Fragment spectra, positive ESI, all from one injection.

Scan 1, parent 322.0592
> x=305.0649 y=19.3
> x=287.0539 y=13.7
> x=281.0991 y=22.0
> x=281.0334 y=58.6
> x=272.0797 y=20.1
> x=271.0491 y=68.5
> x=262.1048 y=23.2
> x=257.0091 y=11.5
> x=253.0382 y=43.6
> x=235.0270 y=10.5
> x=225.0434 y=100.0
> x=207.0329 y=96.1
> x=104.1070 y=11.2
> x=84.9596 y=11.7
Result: Likely siloxane background ion. Elutes at 2.1 min.

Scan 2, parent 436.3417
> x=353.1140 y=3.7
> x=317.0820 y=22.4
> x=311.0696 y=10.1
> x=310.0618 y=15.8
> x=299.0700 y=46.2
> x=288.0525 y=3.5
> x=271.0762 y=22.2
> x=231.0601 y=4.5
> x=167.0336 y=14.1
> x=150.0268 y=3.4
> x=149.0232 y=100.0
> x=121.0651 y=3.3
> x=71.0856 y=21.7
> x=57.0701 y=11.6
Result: Tentatively Diisononyl phthalate, CC(C)CCCCCCOC(=O)c1ccccc1C(=O)OCCCCCCC(C)C or a related isomer (C26H42O4, [M+NH4]+). Elutes at 2.1 min.
Fragment ions: 57.0701 C4H9+; 71.0856 C5H11+; 149.0232 C8H5O3+; 167.0336 C8H7O4+
Chance of each structure for C26H42O4 [M+NH4]+: Diisononyl phthalate, CC(C)CCCCCCOC(=O)c1ccccc1C(=O)OCCCCCCC(C)C (0.39); Dinonyl phthalate, CCCCCCCCCOC(=O)c1ccccc1C(=O)OCCCCCCCCC (0.07); Octyl decyl phthalate, CCCCCCCCCCOC(=O)c1ccccc1C(=O)OCCCCCCCC (0.04); something else (0.50)

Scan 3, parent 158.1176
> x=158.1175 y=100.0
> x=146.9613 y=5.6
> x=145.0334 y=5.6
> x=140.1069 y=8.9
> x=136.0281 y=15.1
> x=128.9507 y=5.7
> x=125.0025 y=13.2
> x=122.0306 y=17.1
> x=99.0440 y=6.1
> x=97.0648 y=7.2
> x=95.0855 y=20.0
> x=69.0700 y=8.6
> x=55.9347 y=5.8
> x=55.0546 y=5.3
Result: Ion C8H16NO2+, likely [M+H]+ of C8H15NO2; structure open. Elutes at 2.1 min.
Fragment ions: 55.0546 C4H7+; 69.0700 C5H9+; 95.0855 C7H11+; 97.0648 C6H9O+; 99.0440 C5H7O2+; 140.1069 C8H14NO+; 158.1175 C8H16NO2+ precursor

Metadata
Source: Alternaria
Instrument: Q Exactive
Study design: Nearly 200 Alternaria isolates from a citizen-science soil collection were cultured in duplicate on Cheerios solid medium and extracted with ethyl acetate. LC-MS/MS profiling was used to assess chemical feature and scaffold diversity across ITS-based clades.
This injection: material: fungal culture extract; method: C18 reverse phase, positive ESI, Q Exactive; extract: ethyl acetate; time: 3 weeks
Project: Chemical and Genetic Fungal Diversity
Accession: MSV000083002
